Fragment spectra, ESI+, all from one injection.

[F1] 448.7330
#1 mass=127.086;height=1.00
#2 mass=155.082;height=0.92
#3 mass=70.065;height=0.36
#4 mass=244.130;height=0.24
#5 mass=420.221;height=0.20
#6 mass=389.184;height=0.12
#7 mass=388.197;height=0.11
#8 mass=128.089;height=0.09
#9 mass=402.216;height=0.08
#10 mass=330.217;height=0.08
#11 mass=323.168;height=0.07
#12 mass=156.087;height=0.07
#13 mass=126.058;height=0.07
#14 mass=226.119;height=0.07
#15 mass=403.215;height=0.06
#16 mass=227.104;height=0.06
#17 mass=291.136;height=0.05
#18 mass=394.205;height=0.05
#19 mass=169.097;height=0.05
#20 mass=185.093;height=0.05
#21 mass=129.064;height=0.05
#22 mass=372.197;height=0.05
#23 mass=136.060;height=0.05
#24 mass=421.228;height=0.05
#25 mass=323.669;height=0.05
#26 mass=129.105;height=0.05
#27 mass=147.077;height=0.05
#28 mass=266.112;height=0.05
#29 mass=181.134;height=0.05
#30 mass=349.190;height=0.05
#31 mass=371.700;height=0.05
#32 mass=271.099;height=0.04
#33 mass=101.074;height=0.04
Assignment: By mass alone: 155.082 C7H11N2O2+, 70.065 C4H8N+. No confident formula. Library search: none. Retention time: 91 s.

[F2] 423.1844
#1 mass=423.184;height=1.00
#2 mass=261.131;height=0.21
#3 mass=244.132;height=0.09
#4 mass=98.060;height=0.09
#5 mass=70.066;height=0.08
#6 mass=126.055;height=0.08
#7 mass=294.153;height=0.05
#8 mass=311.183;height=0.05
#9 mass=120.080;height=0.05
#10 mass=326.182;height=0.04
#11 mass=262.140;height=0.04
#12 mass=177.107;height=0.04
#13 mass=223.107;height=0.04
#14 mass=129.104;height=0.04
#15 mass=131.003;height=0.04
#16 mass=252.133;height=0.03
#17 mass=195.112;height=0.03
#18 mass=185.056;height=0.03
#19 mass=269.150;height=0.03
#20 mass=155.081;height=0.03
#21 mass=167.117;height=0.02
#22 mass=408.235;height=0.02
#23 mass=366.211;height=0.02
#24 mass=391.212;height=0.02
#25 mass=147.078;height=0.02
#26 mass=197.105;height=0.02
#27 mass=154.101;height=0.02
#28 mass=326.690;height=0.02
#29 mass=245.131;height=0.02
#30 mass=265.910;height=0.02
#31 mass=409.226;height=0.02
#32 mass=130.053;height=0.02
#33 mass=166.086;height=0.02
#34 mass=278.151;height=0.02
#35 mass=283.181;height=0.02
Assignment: Neutral losses: C6H10O5 to 261.131. By mass alone: 126.055 C6H8NO2+, 120.080 C8H10N+, 70.066 C4H8N+. No confident formula. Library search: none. Retention time: 107 s.

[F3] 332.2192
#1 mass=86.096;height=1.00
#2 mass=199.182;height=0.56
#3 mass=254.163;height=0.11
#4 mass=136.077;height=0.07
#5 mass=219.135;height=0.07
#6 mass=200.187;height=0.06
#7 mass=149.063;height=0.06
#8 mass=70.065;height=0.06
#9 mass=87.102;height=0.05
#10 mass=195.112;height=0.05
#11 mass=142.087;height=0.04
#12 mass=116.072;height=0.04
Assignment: C15H30N3O5+; most likely C15H29N3O5 as [M+H]+. No structure assigned. A better scan would help confirm this. Retention time: 113 s.
Peaks:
- 254.163 C13H22N2O3+•
- 219.135 C9H19N2O4+ loss of C6H11NO
- 86.096 C5H12N+
- 70.065 C4H8N+

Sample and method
Organism or sample type: Homo sapiens
Instrument: maXis
Study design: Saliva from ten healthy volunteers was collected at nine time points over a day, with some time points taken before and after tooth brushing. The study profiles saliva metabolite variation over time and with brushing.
Time: time point 2
Material: saliva
Extract: methanol
Treatment: after tooth brushing
Study: SEED - Saliva Metabolomics
Keywords: SEED, Saliva
